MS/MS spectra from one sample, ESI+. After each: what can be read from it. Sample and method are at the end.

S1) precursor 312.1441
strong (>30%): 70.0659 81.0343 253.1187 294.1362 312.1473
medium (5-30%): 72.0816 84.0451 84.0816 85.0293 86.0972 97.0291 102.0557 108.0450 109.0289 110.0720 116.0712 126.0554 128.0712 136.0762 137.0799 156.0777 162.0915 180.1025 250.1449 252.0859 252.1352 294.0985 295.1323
Losses from the precursor: H2O to 294.1362, C5H8O4 to 180.1025. Low-mass fragments fit 156.0777 C6H10N3O2+, 136.0762 C8H10NO+, 128.0712 C6H10NO2+, 126.0554 C6H8NO2+, 116.0712 C5H10NO2+, 110.0720 C5H8N3+, 109.0289 C6H5O2+, 108.0450 C6H6NO+, 102.0557 C4H8NO2+, 97.0291 C5H5O2+, 86.0972 C5H12N+, 85.0293 C4H5O2+, 84.0816 C5H10N+, 84.0451 C4H6NO+, 81.0343 C5H5O+, 72.0816 C4H10N+, 70.0659 C4H8N+. RT 5.2 min.

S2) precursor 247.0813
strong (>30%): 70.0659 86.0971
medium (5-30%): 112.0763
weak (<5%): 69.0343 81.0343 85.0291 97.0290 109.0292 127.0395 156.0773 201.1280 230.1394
Low-mass fragments fit 112.0763 C6H10NO+, 70.0659 C4H8N+. RT 5.2 min.

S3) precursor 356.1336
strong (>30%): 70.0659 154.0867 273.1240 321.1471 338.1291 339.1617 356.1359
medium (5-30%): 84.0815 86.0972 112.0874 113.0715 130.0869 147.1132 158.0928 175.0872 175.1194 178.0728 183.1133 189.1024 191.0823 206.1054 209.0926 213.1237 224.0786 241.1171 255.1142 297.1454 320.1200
The ion is C16H22NO8+. This ion alone may not settle the call. RT 5.2 min.

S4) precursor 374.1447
strong (>30%): 212.0923 [C10H14NO4+]
medium (5-30%): 70.0659 [C4H8N+] 85.0292 [C4H5O2+] 97.0290 [C5H5O2+] 102.0558 [C4H8NO2+] 116.0712 [C5H10NO2+] 176.0712 [C10H10NO2+] 194.0818 [C10H12NO3+] 195.1132 212.0579 213.1238 231.0985 242.1028 [C11H16NO5+] 338.1248 [C16H20NO7+] 338.1705 356.1357 [C16H22NO8+] 374.1413
weak (<5%): 72.0816 [C4H10N+] 84.0453 [C4H6NO+] 86.0971 110.0720 111.0447 121.0654 127.0395 [C6H7O3+] 128.0711 156.0775 195.0799 357.1718
Likely formula C16H23NO9 ([M+H]+, ion C16H24NO9+). RT 5.2 min.

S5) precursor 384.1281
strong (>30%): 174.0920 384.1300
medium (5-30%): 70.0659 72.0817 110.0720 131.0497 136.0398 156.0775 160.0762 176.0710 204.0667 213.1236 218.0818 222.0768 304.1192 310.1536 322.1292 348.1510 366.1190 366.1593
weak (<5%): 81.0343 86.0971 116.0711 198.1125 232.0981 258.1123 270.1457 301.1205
Losses from the precursor: H2O to 366.1190, C6H10O5 to 222.0768. Low-mass fragments fit 156.0775 C6H10N3O2+, 110.0720 C5H8N3+, 70.0659 C4H8N+. Formula candidates: C12H23ClN5O7+ (score 0.09, explains 86%). RT 5.7 min.

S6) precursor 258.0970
strong (>30%): 86.0971 [C5H12N+] 97.0290 [C5H5O2+] 143.0581 210.1131 212.1288
medium (5-30%): 70.0659 [C4H8N+] 72.0816 [C4H10N+] 81.0342 [C5H5O+] 84.0451 [C4H6NO+] 84.0814 [C5H10N+] 112.0398 [C5H6NO2+] 126.0554 [C6H8NO2+] 130.0503 [C5H8NO3+] 138.0553 [C7H8NO2+] 156.0658 [C7H10NO3+] 164.1075 168.1023 [C9H14NO2+] 178.1230 180.0661 [C9H10NO3+] 182.1180 184.0606 [C8H10NO4+] 194.1178 196.1337 240.0874 [C11H14NO5+] 240.1233 258.0995 [precursor]
weak (<5%): 111.0447 [C6H7O2+] 142.0500 [C6H8NO3+]
The ion is C11H16NO6+. This ion alone may not settle the call. RT 5.2 min.

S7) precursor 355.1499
strong (>30%): 355.1521 [precursor]
medium (5-30%): 70.0659 [C4H8N+] 110.0721 154.0868 [C8H12NO2+] 193.0976 [C10H13N2O2+] 209.0925 [C10H13N2O3+] 280.1306 320.1202 337.1431 338.1276
weak (<5%): 81.0343 [C5H5O+] 84.0452 [C4H6NO+] 84.0816 [C5H10N+] 86.0974 [C5H12N+] 116.0711 [C5H10NO2+] 156.0775 169.0977 [C8H13N2O2+] 178.0730 180.0662 [C9H10NO3+] 191.0820 [C10H11N2O2+] 194.0810 208.0613 [C10H10NO4+] 224.0791 226.1196 265.1171 309.1085 [C14H17N2O6+] 319.1346 337.1027
Likely formula C16H22N2O7 ([M+H]+, ion C16H23N2O7+). A better scan would help confirm this. RT 5.2 min.

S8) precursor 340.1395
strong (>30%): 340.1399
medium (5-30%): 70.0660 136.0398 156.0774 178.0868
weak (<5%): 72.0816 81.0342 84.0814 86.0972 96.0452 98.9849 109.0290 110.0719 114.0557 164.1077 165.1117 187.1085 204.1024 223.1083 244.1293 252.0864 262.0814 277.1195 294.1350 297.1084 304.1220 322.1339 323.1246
Losses from the precursor: CH2O2 to 294.1350, C6H10O5 to 178.0868, C6H8O6 to 164.1077. Low-mass fragments fit 164.1077 C10H14NO+, 156.0774 C6H10N3O2+, 114.0557 C5H8NO2+, 110.0719 C5H8N3+, 109.0290 C6H5O2+, 96.0452 C5H6NO+, 86.0972 C5H12N+, 84.0814 C5H10N+, 81.0342 C5H5O+, 72.0816 C4H10N+, 70.0660 C4H8N+. RT 5.2 min.

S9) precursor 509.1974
strong (>30%): 245.1137 [C10H17N2O5+] 305.1351 [C12H21N2O7+] 329.1356 [C14H21N2O7+] 347.1458 [C14H23N2O8+]
medium (5-30%): 69.0342 [C4H5O+] 70.0659 [C4H8N+] 72.0814 [C4H10N+] 73.0294 [C3H5O2+] 81.0339 [C5H5O+] 84.0447 [C4H6NO+] 85.0291 [C4H5O2+] 97.0290 [C5H5O2+] 109.0286 [C6H5O2+] 110.0721 115.0393 [C5H7O3+] 127.0388 [C6H7O3+] 130.0502 [C5H8NO3+] 226.0712 [C10H12NO5+] 227.1028 [C10H15N2O4+] 233.0935 [C12H13N2O3+] 251.1030 [C12H15N2O4+] 269.1146 [C12H17N2O5+] 287.1253 [C12H19N2O6+] 311.1239 359.1447 377.1582 [C15H25N2O9+] 419.1456 [C20H23N2O8+] 491.1737
Likely formula C20H32N2O13 ([M+H]+, ion C20H33N2O13+). RT 5.2 min.

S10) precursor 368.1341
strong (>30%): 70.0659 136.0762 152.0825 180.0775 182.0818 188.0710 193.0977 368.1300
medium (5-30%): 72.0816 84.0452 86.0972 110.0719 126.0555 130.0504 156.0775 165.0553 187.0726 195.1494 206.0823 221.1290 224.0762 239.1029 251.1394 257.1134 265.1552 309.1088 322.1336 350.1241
Losses from the precursor: C6H10O5 to 206.0823, C6H12O6 to 188.0710, C8H13NO5 to 165.0553. Low-mass fragments fit 156.0775 C6H10N3O2+, 152.0825 C7H10N3O+, 136.0762 C8H10NO+, 130.0504 C5H8NO3+, 126.0555 C6H8NO2+, 110.0719 C5H8N3+, 86.0972 C5H12N+, 84.0452 C4H6NO+, 72.0816 C4H10N+, 70.0659 C4H8N+. RT 5.7 min.

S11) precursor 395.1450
strong (>30%): 395.1447 [precursor]
medium (5-30%): 70.0659 [C4H8N+] 72.0817 [C4H10N+] 81.0342 [C5H5O+] 84.0816 [C5H10N+] 86.0974 [C5H12N+] 110.0718 221.1292 [C12H17N2O2+] 297.1473 311.1221 311.1599 333.1465 [C17H21N2O5+] 377.1369 [C18H21N2O7+] 378.1189 [C18H20NO8+]
weak (<5%): 84.0444 [C4H6NO+] 85.0290 [C4H5O2+] 96.0451 [C5H6NO+] 97.0290 [C5H5O2+] 150.0555 [C8H8NO2+] 187.1087 [C8H15N2O3+] 198.0760 243.1133 [C14H15N2O2+] 246.1342 248.1484 255.1106 [C12H17NO5+•] 267.1348 [C13H19N2O4+] 359.1406 359.1825
Tentative composition C18H23N2O8+. RT 5.2 min.

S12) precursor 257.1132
strong (>30%): 154.0867 [C8H12NO2+] 221.0930 [C11H13N2O3+] 221.1294 239.1039 [C11H15N2O4+] 239.1400 257.1143 [precursor]
medium (5-30%): 70.0659 [C4H8N+] 72.0815 [C4H10N+] 84.0816 [C5H10N+] 112.0764 [C6H10NO+] 125.0240 [C6H5O3+] 130.0868 [C6H12NO2+] 143.0582 149.0714 [C8H9N2O+] 149.1078 [C9H13N2+] 161.1079 [C10H13N2+] 165.1026 [C9H13N2O+] 177.1028 [C10H13N2O+] 179.1189 [C10H15N2O+] 191.0822 [C10H11N2O2+] 193.0981 [C10H13N2O2+] 203.0825 [C11H11N2O2+] 203.1181 209.0926 [C10H13N2O3+] 209.1287 211.1086 [C10H15N2O3+] 211.1443 240.1105
Tentative composition C11H17N2O5+. RT 5.7 min.
Ranked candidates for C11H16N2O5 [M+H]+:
Cn1cc(C2CC(O)C(CO)O2)c(=O)n(C)c1=O, p=0.15
something else, p=0.85

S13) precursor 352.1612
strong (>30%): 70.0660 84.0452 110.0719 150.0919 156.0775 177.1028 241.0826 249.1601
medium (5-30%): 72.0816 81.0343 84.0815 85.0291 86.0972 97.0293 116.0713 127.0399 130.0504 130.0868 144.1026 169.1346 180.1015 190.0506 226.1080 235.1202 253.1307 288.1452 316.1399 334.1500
Formula candidates: C15H22N5O5+ (score 0.84, explains 91%). The first would be C15H21N5O5 as [M+H]+. Under C15H22N5O5+: assigned ions: 253.1307 C11H17N4O3+, 249.1601 C14H21N2O2+, 241.0826 C10H13N2O5+, 235.1202 C11H15N4O2+, 226.1080 C11H16NO4+, 190.0506 C10H8NO3+, 177.1028 C10H13N2O+, 169.1346 C9H17N2O+, 156.0775 C6H10N3O2+, 150.0919 C9H12NO+, 144.1026 C7H14NO2+, 130.0868 C6H12NO2+, 130.0504 C5H8NO3+, 127.0399 C6H7O3+, 116.0713 C5H10NO2+, 110.0719 C5H8N3+, 97.0293 C5H5O2+, 86.0972 C5H12N+, 85.0291 C4H5O2+, 84.0815 C5H10N+, 84.0452 C4H6NO+, 81.0343 C5H5O+, 72.0816 C4H10N+, 70.0660 C4H8N+. RT 5.2 min.

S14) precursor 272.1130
strong (>30%): 128.0711 [C6H10NO2+] 173.0928 226.1200
medium (5-30%): 70.0659 [C4H8N+] 72.0816 [C4H10N+] 86.0972 [C5H12N+] 175.1197 208.1098 226.0716 [C10H12NO5+] 227.1407 254.1024 255.1363
weak (<5%): 69.0343 81.0342 84.0453 84.0815 88.0402 97.0292 98.0609 [C5H8NO+] 110.0714 111.0449 116.0712 169.1344 182.0811 194.0820 [C10H12NO3+] 195.1135 212.0918 254.1402
Tentative composition C12H18NO6+. A better scan would help confirm this. RT 5.2 min.

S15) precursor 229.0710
strong (>30%): 183.1132 193.0975 [C10H13N2O2+] 211.1083
medium (5-30%): 69.0342 [C4H5O+] 72.0815 [C4H10N+] 86.0607 [C4H8NO+] 86.0972 [C5H12N+] 97.0290 [C5H5O2+] 98.0606 [C5H8NO+] 102.0556 [C4H8NO2+] 130.0866 [C6H12NO2+] 131.0606 [C8H7N2+] 137.1077 [C8H13N2+] 151.0868 [C8H11N2O+] 151.1232 163.0870 [C9H11N2O+] 175.0872 [C10H11N2O+] 181.0975 [C9H13N2O2+] 182.0815 193.1338 194.0816 211.1429 212.0919
weak (<5%): 70.0659 [C4H8N+] 85.0291 [C4H5O2+] 98.0971 147.0919 [C9H11N2+] 181.1338
Likely formula C10H13ClN2O2 ([M+H]+, ion C10H14ClN2O2+). RT 5.2 min.

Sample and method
Source given for the study: cereal vinegar sediment (food)
Mass spectrometer: Q Exactive HF-X
Material: cereal vinegar sediment
Extract: 80% methanol
Method: positive mode, HSS T3, Q Exactive HF-X
Study: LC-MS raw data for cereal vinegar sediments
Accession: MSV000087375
